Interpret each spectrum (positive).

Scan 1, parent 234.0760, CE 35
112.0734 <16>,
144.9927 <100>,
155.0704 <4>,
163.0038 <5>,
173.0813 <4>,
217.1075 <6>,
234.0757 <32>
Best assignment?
[M+Na]+ of C7H17NO4S; best candidate, uncertain: C[N+](C)(CCO)CCCS(=O)(=O)[O-]. Class: Organic sulfonic acids and derivatives. Eluted at 370 s.
Possible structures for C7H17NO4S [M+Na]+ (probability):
  C[N+](C)(CCO)CCCS(=O)(=O)[O-] 58%
  none of these 42%
Fragment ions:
  234.0757 = precursor
  163.0038 = C3H8NaO4S+ loss of C4H9N
  144.9927 = C3H6NaO3S+ loss of C4H11NO
  112.0734 = C4H11NNaO+

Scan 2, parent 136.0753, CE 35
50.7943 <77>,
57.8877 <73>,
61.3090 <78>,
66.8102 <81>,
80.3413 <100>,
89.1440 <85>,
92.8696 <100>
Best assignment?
Composition C8H10NO+; not identified further. This scan alone may not settle the call. Much of the strong signal is not assigned to this ion. Eluted at 369 s.

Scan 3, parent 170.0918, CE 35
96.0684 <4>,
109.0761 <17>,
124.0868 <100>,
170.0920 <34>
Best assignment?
[M+H]+ of C7H11N3O2, probably 1-Methyl-L-histidine, Cn1cnc(CC(N)C(=O)O)c1. Class: Carboxylic acids and derivatives. Eluted at 335 s.
Possible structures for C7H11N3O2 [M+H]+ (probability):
  1-Methyl-L-histidine, Cn1cnc(CC(N)C(=O)O)c1 79%
  3-methylhistidine, Cn1cncc1CC(N)C(=O)O 4%
  none of these 17%
Fragment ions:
  170.0920 = precursor
  124.0868 = C6H10N3+ loss of CH2O2
  109.0761 = C6H9N2+ loss of CH3NO2

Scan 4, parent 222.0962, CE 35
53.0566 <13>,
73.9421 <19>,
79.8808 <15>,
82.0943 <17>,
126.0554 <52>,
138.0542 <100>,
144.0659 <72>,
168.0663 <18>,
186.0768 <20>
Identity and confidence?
[M+H]+ of C8H15NO6; a weak lead is N-acetylglucosamine, CC(=O)NC1C(O)OC(CO)C(O)C1O or something close to it. Class: Organooxygen compounds. Eluted at 360 s.
Possible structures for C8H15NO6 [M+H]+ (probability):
  N-acetylglucosamine, CC(=O)NC1C(O)OC(CO)C(O)C1O 16%
  N-Acetyl-D-Mannosamine, CC(=O)NC(C=O)C(O)C(O)C(O)CO 10%
  CC(=O)NC1C(O)C(O)COC1(O)CO 4%
  CC(=O)NC1(O)COC(CO)C(O)C1O 3%
  none of these 67%
Fragment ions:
  186.0768 = C8H12NO4+ loss of 2 H2O
  168.0663 = C8H10NO3+ loss of 3 H2O
  144.0659 = C6H10NO3+ loss of C2H6O3
  138.0542 = C7H8NO2+ loss of CH8O4
  126.0554 = C6H8NO2+ loss of C2H8O4

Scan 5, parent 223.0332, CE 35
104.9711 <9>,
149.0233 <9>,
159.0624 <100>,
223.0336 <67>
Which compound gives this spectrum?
Best ion formula, uncertain: C5H13NaO6P+. Eluted at 341 s.

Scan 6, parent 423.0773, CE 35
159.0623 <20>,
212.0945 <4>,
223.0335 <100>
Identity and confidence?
[2M+Na]+ of C5H13O6P; best candidate, uncertain: OCC(CO)(CO)COP(O)O. This ion alone may not settle the call. Eluted at 335 s.
Fragment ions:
  223.0335 = C5H13NaO6P+
  159.0623 = C5H12NaO4+

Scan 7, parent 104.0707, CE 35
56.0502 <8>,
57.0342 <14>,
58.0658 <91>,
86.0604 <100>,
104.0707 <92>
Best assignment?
[M+H]+ of C4H9NO2; best candidate, uncertain: 3-aminoisobutanoic acid, CC(CN)C(=O)O. Eluted at 373 s.
Possible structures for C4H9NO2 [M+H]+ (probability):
  3-aminoisobutanoic acid, CC(CN)C(=O)O 70%
  none of these 30%
Fragment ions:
  104.0707 = precursor
  86.0604 = C4H8NO+ loss of H2O
  58.0658 = C3H8N+ loss of CH2O2
  57.0342 = C3H5O+ loss of CH5NO
  56.0502 = C3H6N+ loss of CH4O2

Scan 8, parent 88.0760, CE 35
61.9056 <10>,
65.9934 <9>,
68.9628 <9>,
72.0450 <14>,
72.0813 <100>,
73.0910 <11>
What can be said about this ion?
Composition C4H10NO+; not identified further. This scan alone may not settle the call. Eluted at 348 s.

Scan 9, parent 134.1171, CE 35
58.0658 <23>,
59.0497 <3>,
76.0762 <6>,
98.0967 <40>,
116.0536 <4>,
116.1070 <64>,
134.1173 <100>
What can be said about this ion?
[M+H]+ of C6H15NO2, probably Diisopropanolamine, CC(O)CNCC(C)O. Class: Organooxygen compounds. Eluted at 345 s.
Possible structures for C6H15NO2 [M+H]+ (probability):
  Diisopropanolamine, CC(O)CNCC(C)O 87%
  none of these 13%
Fragment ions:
  134.1173 = precursor
  116.1070 = C6H14NO+ loss of H2O
  98.0967 = C6H12N+ loss of 2 H2O
  76.0762 = C3H10NO+ loss of C3H6O
  59.0497 = C3H7O+ loss of C3H9NO
  58.0658 = C3H8N+ loss of C3H8O2

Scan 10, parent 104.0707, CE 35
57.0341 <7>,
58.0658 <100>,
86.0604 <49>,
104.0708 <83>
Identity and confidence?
[M+H]+ of C4H9NO2, probably 3-aminoisobutanoic acid, CC(CN)C(=O)O. Eluted at 351 s.
Possible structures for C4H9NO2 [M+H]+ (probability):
  3-aminoisobutanoic acid, CC(CN)C(=O)O 70%
  none of these 30%
Fragment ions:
  104.0708 = precursor
  86.0604 = C4H8NO+ loss of H2O
  58.0658 = C3H8N+ loss of CH2O2
  57.0341 = C3H5O+ loss of CH5NO

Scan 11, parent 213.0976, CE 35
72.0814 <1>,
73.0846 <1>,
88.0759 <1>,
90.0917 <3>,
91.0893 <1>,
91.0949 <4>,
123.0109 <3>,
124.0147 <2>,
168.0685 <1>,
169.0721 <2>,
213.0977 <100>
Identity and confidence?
Composition C7H18NO4S+; not identified further. The selected precursor is its M+1 isotope peak. Eluted at 379 s.

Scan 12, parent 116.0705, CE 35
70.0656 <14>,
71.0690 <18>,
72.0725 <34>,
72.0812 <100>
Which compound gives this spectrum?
[M+H]+ of C5H9NO2; best candidate, uncertain: Proline, O=C(O)C1CCCN1. Eluted at 367 s.
Possible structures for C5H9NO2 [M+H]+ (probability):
  Proline, O=C(O)C1CCCN1 61%
  none of these 39%
Fragment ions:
  72.0812 = C4H10N+ loss of CO2
  70.0656 = C4H8N+ loss of CH2O2

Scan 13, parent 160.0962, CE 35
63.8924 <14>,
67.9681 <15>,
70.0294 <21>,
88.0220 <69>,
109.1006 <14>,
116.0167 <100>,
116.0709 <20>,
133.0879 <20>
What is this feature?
Composition C7H14NO3+; not identified further. This scan alone may not settle the call. Much of the strong signal is not assigned to this ion. Eluted at 344 s.

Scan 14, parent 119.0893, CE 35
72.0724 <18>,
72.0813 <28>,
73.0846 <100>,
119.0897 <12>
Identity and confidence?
Best ion formula, uncertain: C5H12NO2+. The selected precursor is its M+1 isotope peak. Eluted at 348 s.

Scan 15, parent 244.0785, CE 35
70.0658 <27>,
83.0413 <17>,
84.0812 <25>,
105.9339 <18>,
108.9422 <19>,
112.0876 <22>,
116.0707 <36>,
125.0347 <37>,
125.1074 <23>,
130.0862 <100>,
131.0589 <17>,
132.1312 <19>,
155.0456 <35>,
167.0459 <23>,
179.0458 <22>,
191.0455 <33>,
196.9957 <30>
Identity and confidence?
Best ion formula, uncertain: C8H15NNaO6+. This ion alone may not settle the call. Much of the strong signal is not assigned to this ion. The spectrum may be mixed. Eluted at 354 s.

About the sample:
Organism or sample type: Mus musculus
Mass spectrometer: Thermo Q Exactive Orbitrap
Study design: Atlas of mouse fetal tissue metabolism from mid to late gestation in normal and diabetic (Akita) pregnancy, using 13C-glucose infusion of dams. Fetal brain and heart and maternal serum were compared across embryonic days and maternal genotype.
Time: embryonic day 12
Treatment: 13C-glucose infusion of dam for 3 hours
Material: maternal serum
Health: diabetic pregnancy (hyperglycemic)
Genotype: Akita diabetic dam
Data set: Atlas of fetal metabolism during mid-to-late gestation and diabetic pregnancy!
